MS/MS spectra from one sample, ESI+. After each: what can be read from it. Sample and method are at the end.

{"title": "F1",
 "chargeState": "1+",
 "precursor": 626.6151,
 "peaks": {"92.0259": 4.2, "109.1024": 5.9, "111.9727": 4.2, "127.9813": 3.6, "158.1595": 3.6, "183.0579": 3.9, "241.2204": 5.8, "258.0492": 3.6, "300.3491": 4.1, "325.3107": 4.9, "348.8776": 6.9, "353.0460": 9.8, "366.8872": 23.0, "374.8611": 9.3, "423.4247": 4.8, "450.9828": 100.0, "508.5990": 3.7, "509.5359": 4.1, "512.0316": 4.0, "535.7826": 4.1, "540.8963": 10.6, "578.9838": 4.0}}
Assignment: Likely inorganic or metal-containing ion. Confidence 0.80. RT = 4356 s

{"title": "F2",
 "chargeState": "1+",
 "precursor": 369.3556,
 "peaks": {"95.0866": [4.3, "C7H11+"], "109.1023": [6.0, "C8H13+"], "121.1024": [2.5, "C9H13+"], "123.1181": [3.8, "C9H15+"], "135.1182": [9.9, "C10H15+"], "147.1183": [11.5, "C11H15+"], "149.1339": [4.9, "C11H17+"], "161.1342": [11.5, "C12H17+"], "163.1497": [2.6, "C12H19+"], "175.1499": [5.0, "C13H19+ (loss of C14H26)"], "189.1657": [4.0, "C14H21+ (loss of C13H24)"], "203.1812": [3.6, "C15H23+ (loss of C12H22)"], "215.1815": [4.1, "C16H23+ (loss of C11H22)"], "229.1970": [2.7, "C17H25+ (loss of C10H20)"], "233.2287": [3.7, "C17H29+ (loss of C10H16)"], "243.2132": [5.1, "C18H27+ (loss of C9H18)"], "257.2292": [4.0, "C19H29+ (loss of C8H16)"], "259.2447": [5.2, "C19H31+ (loss of C8H14)"], "273.2606": [3.0, "C20H33+ (loss of C7H12)"], "287.2761": [4.2, "C21H35+ (loss of C6H10)"], "327.0814": 3.4, "369.3552": [100.0, "C27H45+ (precursor)"]}}
Assignment: [M+H-H2O]+ of C27H46O; best candidate, uncertain: Cholesterol, CC(C)CCCC(C)C1CCC2C3CC=C4CC(O)CCC4(C)C3CCC12C. Class: Steroids and steroid derivatives. Confidence 0.50. RT = 4503 s.
Candidates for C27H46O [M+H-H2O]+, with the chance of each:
- Cholesterol, CC(C)CCCC(C)C1CCC2C3CC=C4CC(O)CCC4(C)C3CCC12C (0.50)
- something else (0.50)

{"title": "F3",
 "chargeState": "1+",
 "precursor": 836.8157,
 "peaks": {"353.3419": [27.3, "C23H45O2+"], "367.4410": 15.8, "381.4609": 28.8, "395.4140": 33.8, "409.4522": 46.5, "423.4147": 76.7, "437.4407": [65.6, "C29H57O2+"], "451.4845": 100.0, "465.5127": [51.4, "C32H65O+"], "479.5321": 69.2, "493.4669": [52.1, "C32H61O3+"], "507.6596": 30.0, "521.5857": 39.6, "537.5211": 42.5, "549.4974": 37.2, "551.5868": [23.9, "C37H75O2+"], "563.5653": 65.6, "564.5919": 29.2, "565.5581": [60.4, "C37H73O3+"], "577.6016": [25.3, "C39H77O2+"], "819.1975": 30.1, "819.9127": 53.1}}
Assignment: Best ion formula, uncertain: C53H106NO5+. Confidence 0.58. RT = 4437 s

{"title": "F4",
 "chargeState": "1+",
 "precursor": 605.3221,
 "peaks": {"159.0007": 5.7, "213.1976": 3.2, "215.0816": 10.8, "223.0781": [8.8, "C15H11O2+"], "241.0358": 14.0, "243.1430": 6.8, "271.1780": 42.8, "279.0898": 41.3, "297.0853": 14.2, "335.1725": 100.0, "343.1669": 3.0, "353.1859": 6.4, "437.2103": 6.0, "493.2303": [25.7, "C26H39O5P2+ (loss of C7H12O)"], "549.2664": 67.9, "587.6279": 6.3}}
Assignment: [M+H]+ of C33H50O6P2, probably Bis (2,4-di-tert-butylphenyl) pentaerythritol diphosphite, CC(C)(C)c1ccc(OP2OCC3(CO2)COP(Oc2ccc(C(C)(C)C)cc2C(C)(C)C)OC3)c(C(C)(C)C)c1. Class: Benzene and substituted derivatives. A better scan would help confirm this. Confidence 0.73. RT = 4413 s.
Candidates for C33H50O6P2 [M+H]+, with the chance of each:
- Bis (2,4-di-tert-butylphenyl) pentaerythritol diphosphite, CC(C)(C)c1ccc(OP2OCC3(CO2)COP(Oc2ccc(C(C)(C)C)cc2C(C)(C)C)OC3)c(C(C)(C)C)c1 (0.73)
- something else (0.27)

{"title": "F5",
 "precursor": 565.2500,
 "peaks": {"159.0820": [10.8, "C11H11O+"], "193.0430": 3.9, "213.1660": [6.2, "C16H21+"], "215.1453": [27.4, "C15H19O+"], "223.0543": 31.9, "231.0806": 3.7, "243.1775": [5.2, "C17H23O+"], "271.2085": [44.8, "C19H27O+"], "279.1172": 53.4, "281.2984": 7.7, "282.2822": 19.3, "297.1294": 4.1, "299.3090": 17.6, "309.3296": 7.6, "310.3135": 17.3, "327.3404": 16.9, "335.1804": 32.6, "377.0953": [12.3, "C15H23O7P2+ (loss of C14H20)"], "397.0638": [4.5, "C17H19O7P2+ (loss of C12H24)"], "453.1276": [34.5, "C21H27O7P2+ (loss of C8H16)"], "509.1903": [96.4, "C25H35O7P2+ (loss of C4H8)"], "565.2540": [100.0, "C29H43O7P2+ (precursor)"]}}
Assignment: Best ion formula, uncertain: C29H43O7P2+. Confidence 0.58. RT = 4482 s

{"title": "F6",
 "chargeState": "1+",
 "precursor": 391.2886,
 "peaks": {"91.8956": 5.2, "95.0276": 5.8, "101.0163": 4.9, "110.0979": 6.0, "119.9341": 4.6, "133.1058": 4.9, "148.9925": 18.9, "149.0247": [100.0, "C8H5O3+"], "167.0025": 21.4, "167.0350": [8.5, "C8H7O4+"], "199.1624": 5.5, "257.8621": 5.1, "282.2722": 7.3, "359.0755": 5.4, "381.8686": 6.3}}
Assignment: Tentatively Dioctyl Phthalate, CCCCCCCCOC(=O)c1ccccc1C(=O)OCCCCCCCC or a related isomer (C24H38O4, [M+H]+). Class: Benzene and substituted derivatives. Confidence 0.60. RT = 4504 s

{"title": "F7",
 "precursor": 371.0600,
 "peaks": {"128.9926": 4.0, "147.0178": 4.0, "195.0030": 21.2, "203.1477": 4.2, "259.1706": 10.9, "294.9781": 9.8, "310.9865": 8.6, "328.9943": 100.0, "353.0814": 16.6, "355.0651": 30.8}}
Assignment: Likely metal adduct ion. A better scan would help confirm this. Confidence 0.53. RT = 4470 s

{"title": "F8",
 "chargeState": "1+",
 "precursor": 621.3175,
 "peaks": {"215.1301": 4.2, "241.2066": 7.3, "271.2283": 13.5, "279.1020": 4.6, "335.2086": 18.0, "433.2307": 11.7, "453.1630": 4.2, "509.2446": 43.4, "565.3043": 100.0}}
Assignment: Ion formula C33H51O7P2+; adduct and structure open. A better scan would help confirm this. RT = 4435 s

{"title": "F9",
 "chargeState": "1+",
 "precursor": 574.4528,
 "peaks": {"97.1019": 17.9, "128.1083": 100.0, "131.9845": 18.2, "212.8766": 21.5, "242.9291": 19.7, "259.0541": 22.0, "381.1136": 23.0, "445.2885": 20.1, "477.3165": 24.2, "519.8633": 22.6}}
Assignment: Low-mass fragments fit 97.1019 C7H13+. Formula candidates: C35H60NO5+, score 0.15. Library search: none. RT = 4509 s

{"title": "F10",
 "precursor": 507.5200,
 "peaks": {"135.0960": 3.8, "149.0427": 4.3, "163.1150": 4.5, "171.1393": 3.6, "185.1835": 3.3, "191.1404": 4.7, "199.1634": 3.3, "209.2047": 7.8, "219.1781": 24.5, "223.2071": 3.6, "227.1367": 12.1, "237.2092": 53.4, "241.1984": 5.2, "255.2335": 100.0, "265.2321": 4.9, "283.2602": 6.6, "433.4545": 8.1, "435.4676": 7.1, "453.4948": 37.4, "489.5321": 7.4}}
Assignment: Best ion formula, uncertain: C34H67O2+. A better scan would help confirm this. RT = 4368 s

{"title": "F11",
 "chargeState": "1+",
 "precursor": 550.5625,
 "peaks": {"95.0866": [89.6, "C7H11+"], "97.1023": [100.0, "C7H13+"], "101.9746": 32.5, "109.1021": [47.8, "C8H13+"], "111.1177": [55.4, "C8H15+"], "123.1177": [48.5, "C9H15+"], "125.1325": [32.7, "C9H17+"], "142.0398": 29.6, "149.1352": [40.6, "C11H17+"], "205.2053": 28.8, "307.2008": 32.0, "383.3403": 30.0, "445.7439": 26.8, "525.7493": 27.1}}
Assignment: Best ion formula, uncertain: C36H72NO2+. Confidence 0.76. RT = 4366 s.
Candidates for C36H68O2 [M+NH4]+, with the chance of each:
- 1-O-(9Z)-octadecenyl (9Z)-octadecenoate, CCCCCCCCC=CCCCCCCCCOC(=O)CCCCCCCC=CCCCCCCCC (0.13)
- something else (0.87)

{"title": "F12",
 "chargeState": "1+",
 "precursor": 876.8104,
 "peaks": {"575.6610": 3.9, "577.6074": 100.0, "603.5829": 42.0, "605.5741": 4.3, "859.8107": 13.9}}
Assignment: Best ion formula, uncertain: C55H106NO6+. RT = 4476 s

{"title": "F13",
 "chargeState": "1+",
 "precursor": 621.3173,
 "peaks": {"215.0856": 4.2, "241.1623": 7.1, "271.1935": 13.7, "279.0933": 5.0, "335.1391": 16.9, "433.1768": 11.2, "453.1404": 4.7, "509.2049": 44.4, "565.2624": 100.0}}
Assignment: Ion formula C33H51O7P2+; adduct and structure open. A better scan would help confirm this. RT = 4374 s

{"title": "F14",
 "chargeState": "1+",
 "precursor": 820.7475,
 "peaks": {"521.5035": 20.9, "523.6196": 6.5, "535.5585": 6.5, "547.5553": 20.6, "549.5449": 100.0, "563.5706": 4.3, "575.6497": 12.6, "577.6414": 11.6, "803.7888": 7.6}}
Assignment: Ion formula C51H98NO6+; adduct and structure open. A better scan would help confirm this. RT = 4415 s

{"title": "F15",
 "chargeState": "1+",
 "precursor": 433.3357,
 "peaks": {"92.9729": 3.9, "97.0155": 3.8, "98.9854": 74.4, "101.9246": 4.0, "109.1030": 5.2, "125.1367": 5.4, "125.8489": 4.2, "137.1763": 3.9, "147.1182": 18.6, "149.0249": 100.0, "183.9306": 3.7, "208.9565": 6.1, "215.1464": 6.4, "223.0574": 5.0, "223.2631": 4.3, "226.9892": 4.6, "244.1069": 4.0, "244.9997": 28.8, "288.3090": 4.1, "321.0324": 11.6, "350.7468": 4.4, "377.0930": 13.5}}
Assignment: Best ion formula, uncertain: C27H45O4+. A better scan would help confirm this. RT = 4513 s

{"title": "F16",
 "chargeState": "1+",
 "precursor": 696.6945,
 "peaks": {"255.2944": 8.5, "269.2889": [8.4, "C18H37O+"], "283.2597": 45.1, "297.3302": 10.3, "311.2946": [52.9, "C20H39O2+"], "312.1756": 4.3, "325.3841": [7.1, "C23H49+"], "339.4078": 11.5, "353.4292": 12.6, "367.3761": 21.2, "381.4261": 21.0, "395.4368": 35.3, "409.4448": [20.3, "C28H57O+"], "423.4873": 93.4, "437.5058": 25.2, "451.4511": [100.0, "C30H59O2+"], "465.5466": [16.5, "C33H69+"], "479.5145": 39.7, "493.4973": 6.7, "598.6099": 4.6, "678.7795": 45.0, "679.7242": 40.3}}
Assignment: Best ion formula, uncertain: C44H90NO4+. A better scan would help confirm this. Confidence 0.79. RT = 4464 s

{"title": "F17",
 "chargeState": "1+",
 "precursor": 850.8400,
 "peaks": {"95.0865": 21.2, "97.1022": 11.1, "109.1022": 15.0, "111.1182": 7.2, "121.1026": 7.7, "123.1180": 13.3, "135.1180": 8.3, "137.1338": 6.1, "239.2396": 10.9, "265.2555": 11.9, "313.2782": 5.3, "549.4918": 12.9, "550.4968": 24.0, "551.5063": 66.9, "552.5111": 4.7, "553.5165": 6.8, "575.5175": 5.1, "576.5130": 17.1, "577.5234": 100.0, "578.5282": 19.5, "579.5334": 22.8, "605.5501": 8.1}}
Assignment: Low-mass fragments fit 111.1182 C8H15+, 97.1022 C7H13+. No formula scored well. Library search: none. RT = 4451 s

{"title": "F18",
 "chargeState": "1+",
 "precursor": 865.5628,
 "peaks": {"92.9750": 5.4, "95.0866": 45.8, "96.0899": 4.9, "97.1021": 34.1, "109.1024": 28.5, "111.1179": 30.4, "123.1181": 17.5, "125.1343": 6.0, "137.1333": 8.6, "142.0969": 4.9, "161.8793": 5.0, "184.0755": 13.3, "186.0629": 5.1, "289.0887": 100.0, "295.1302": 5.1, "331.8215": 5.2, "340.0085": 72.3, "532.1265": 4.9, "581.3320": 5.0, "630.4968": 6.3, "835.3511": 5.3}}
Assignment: Low-mass fragments fit 125.1343 C9H17+, 111.1179 C8H15+, 97.1021 C7H13+. No formula scored well. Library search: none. RT = 4399 s

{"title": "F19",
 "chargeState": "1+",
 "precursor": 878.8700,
 "peaks": {"95.0865": [26.1, "C7H11+"], "97.1025": [13.3, "C7H13+"], "109.1023": [23.2, "C8H13+"], "111.1186": [6.1, "C8H15+"], "123.1180": [13.1, "C9H15+"], "129.9085": 3.5, "135.1178": [9.6, "C10H15+"], "239.2394": [11.5, "C16H31O+"], "240.2440": 5.4, "265.2552": [18.5, "C18H33O+"], "266.2560": 6.5, "288.8352": 4.7, "571.1935": 4.7, "576.5132": 11.5, "577.5240": 70.1, "578.5288": 62.4, "579.5351": [100.0, "C37H71O4+"], "604.5466": 34.2, "605.5528": 84.0, "606.5662": 5.7, "607.5662": [13.0, "C39H75O4+"], "758.2222": 5.7}}
Assignment: Best ion formula, uncertain: C56H112NO5+. A better scan would help confirm this. Confidence 0.72. RT = 4487 s

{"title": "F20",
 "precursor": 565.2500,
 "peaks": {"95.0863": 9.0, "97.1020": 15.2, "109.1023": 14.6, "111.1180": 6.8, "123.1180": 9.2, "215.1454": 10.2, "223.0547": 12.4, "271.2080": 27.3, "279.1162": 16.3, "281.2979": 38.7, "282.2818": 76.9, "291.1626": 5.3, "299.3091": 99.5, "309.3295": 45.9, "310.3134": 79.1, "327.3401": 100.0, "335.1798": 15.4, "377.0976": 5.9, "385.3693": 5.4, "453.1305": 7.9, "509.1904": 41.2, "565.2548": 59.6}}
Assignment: Mass differences fit C4H8 to 509.1904. Low-mass fragments fit 111.1180 C8H15+, 97.1020 C7H13+. No formula scored well. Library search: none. RT = 4424 s

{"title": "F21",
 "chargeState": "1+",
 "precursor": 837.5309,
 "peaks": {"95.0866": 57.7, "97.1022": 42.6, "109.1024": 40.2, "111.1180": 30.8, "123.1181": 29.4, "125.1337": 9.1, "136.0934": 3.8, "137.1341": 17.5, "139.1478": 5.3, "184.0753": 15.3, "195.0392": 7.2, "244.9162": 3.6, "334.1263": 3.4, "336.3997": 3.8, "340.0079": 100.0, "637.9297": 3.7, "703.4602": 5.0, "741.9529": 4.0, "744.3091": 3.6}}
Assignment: Low-mass fragments fit 125.1337 C9H17+, 111.1180 C8H15+, 97.1022 C7H13+. No formula scored well. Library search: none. RT = 4350 s

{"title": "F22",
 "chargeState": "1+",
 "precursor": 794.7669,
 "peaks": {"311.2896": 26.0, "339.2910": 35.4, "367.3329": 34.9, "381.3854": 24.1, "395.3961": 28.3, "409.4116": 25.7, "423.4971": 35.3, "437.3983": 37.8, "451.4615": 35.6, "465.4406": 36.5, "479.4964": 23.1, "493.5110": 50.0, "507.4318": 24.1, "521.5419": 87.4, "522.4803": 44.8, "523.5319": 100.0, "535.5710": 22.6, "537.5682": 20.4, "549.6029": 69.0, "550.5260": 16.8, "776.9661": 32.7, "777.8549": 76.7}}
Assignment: Best ion formula, uncertain: C50H100NO5+. RT = 4370 s

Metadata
Organism: Mus musculus
Instrument: LTQ Orbitrap Velos
Preparation in this study: Lipid extraction from about 2x10^5 dendritic cells; LC-MS in positive ion mode on an LTQ Orbitrap Velos.
Sample metadata: treatment: untreated; time: 0 h; method: lipidomics, positive mode, LTQ Orbitrap Velos; material: dendritic cells
Data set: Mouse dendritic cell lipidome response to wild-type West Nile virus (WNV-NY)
